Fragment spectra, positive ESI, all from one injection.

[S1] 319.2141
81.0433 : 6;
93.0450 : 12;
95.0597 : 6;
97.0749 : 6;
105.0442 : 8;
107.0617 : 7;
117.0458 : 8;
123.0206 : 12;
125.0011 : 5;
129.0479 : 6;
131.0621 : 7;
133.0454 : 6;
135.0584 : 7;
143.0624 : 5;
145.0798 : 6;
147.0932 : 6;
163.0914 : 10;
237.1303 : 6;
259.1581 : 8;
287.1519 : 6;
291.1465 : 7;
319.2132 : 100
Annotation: Low-mass fragments fit 105.0442 C6H5N2+, 95.0597 C5H7N2+, 93.0450 C5H5N2+. RT = 5.3 min

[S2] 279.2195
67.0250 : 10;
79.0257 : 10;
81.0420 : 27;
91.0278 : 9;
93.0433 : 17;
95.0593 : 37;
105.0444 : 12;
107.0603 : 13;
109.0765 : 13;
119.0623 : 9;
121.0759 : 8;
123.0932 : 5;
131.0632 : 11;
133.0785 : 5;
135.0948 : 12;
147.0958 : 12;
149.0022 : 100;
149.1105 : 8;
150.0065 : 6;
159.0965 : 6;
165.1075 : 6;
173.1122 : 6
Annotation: Low-mass fragments fit 109.0765 C6H9N2+, 107.0603 C6H7N2+, 105.0444 C6H5N2+. RT = 5.3 min

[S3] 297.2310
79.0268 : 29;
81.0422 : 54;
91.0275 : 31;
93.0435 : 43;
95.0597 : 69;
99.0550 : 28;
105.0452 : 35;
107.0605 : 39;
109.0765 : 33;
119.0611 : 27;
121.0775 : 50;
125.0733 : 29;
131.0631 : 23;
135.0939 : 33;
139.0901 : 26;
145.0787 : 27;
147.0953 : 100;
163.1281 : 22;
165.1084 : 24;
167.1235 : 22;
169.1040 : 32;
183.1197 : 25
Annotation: Low-mass fragments fit 109.0765 C6H9N2+, 107.0605 C6H7N2+, 95.0597 C5H7N2+. RT = 5.3 min

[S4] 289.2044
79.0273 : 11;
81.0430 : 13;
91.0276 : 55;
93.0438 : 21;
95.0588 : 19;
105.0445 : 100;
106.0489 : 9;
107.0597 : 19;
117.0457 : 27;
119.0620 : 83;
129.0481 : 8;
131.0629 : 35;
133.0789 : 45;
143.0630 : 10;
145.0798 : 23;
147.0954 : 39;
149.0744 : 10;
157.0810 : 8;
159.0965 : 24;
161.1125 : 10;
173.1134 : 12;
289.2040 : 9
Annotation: Unknown. RT = 5.4 min

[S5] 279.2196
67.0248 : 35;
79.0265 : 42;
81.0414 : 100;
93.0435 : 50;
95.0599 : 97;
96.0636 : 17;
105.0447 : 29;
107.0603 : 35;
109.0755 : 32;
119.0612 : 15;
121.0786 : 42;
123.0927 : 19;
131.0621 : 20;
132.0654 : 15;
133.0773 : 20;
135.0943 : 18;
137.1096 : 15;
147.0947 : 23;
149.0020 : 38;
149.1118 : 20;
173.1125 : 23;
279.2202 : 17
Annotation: Low-mass fragments fit 107.0603 C6H7N2+, 105.0447 C6H5N2+. RT = 5.4 min

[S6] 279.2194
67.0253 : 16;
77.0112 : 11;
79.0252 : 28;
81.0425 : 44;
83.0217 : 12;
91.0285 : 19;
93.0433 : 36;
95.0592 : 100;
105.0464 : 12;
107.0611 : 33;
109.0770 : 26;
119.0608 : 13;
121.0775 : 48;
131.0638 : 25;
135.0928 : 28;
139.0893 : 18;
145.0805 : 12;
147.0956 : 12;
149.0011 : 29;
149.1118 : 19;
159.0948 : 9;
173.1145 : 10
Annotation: Low-mass fragments fit 119.0608 C7H7N2+. RT = 5.5 min

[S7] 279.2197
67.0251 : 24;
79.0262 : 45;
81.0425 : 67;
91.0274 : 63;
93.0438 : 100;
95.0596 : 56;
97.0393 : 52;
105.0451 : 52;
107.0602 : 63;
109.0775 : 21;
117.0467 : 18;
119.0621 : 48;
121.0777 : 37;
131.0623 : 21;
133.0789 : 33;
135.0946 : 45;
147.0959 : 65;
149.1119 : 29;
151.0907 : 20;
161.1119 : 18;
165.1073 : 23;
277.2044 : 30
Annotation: Low-mass fragments fit 107.0602 C6H7N2+, 105.0451 C6H5N2+. RT = 5.5 min

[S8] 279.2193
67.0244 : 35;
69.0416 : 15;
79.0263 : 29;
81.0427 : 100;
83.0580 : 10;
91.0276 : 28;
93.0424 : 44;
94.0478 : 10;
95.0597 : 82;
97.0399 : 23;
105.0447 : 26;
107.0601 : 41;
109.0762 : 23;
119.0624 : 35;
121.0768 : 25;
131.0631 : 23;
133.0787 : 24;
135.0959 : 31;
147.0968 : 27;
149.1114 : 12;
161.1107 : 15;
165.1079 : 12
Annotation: Low-mass fragments fit 109.0762 C6H9N2+, 107.0601 C6H7N2+, 105.0447 C6H5N2+, 97.0399 C4H5N2O+, 95.0597 C5H7N2+. RT = 5.6 min

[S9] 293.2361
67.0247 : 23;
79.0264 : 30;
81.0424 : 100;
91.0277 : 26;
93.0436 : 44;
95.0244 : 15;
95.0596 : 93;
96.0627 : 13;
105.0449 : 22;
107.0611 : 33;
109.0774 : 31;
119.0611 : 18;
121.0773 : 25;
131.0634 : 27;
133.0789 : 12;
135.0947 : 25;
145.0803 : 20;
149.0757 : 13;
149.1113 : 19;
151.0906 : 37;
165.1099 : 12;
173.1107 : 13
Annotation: No confident match or formula. RT = 5.7 min

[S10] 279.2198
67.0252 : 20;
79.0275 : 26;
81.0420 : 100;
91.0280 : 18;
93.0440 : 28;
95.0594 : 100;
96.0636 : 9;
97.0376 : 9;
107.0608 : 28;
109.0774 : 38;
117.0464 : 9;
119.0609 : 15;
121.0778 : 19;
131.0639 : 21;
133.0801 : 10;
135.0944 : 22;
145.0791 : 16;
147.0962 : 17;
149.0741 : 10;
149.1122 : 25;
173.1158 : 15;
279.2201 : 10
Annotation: Low-mass fragments fit 107.0608 C6H7N2+. RT = 5.7 min

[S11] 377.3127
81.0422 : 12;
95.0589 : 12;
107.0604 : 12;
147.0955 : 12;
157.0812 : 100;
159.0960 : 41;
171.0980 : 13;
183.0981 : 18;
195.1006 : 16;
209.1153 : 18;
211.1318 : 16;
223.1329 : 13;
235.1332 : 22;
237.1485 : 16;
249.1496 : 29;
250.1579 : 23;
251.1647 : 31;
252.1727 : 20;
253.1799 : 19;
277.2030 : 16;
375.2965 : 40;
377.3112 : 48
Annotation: Low-mass fragments fit 107.0604 C6H7N2+. RT = 5.7 min

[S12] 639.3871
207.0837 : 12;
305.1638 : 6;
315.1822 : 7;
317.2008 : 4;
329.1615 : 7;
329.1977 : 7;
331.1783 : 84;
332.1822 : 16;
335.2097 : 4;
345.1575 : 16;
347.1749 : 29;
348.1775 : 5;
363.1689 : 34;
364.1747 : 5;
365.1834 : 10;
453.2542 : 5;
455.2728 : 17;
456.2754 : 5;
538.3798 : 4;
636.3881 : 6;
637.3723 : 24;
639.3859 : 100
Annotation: Unassigned. RT = 5.7 min

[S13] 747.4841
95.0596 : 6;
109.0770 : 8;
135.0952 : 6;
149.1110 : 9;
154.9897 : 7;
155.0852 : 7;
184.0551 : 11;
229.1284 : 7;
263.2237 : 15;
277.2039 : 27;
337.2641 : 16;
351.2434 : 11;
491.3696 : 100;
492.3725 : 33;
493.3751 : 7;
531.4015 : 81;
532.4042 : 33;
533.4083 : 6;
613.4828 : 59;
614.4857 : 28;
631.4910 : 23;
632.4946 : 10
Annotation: Low-mass fragments fit 155.0852 C12H11+, 95.0596 C5H7N2+. RT = 5.8 min

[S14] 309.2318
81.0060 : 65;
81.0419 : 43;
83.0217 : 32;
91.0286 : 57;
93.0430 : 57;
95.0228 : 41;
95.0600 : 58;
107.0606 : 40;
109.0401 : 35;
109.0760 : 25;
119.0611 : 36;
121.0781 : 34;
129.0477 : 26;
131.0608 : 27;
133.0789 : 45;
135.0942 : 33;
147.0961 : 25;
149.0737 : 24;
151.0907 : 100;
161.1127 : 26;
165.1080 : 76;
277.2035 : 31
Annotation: Low-mass fragments fit 109.0760 C6H9N2+, 109.0401 C5H5N2O+, 107.0606 C6H7N2+, 95.0600 C5H7N2+, 91.0286 C5H3N2+. RT = 5.8 min

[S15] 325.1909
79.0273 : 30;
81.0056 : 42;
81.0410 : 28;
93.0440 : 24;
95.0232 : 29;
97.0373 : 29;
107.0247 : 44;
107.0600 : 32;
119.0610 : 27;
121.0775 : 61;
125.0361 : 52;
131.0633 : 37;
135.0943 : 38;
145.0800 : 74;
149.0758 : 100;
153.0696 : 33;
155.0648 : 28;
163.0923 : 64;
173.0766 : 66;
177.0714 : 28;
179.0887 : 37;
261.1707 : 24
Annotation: Low-mass fragments fit 107.0600 C6H7N2+, 95.0232 C4H3N2O+, 93.0440 C5H5N2+. RT = 5.8 min

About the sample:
Sample origin: Cantharellus californicus
MS platform: impact HD
Study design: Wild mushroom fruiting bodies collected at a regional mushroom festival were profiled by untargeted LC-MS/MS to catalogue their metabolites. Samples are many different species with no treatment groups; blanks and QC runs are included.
Run details: material: mushroom fruiting body tissue; extract: methanol; setting: wild collected, mushroom festival, rural
Dataset: Mount Pisgah Mushrooms 2019 Samples
Keywords: Mushrooms, Mount Pisgah
MassIVE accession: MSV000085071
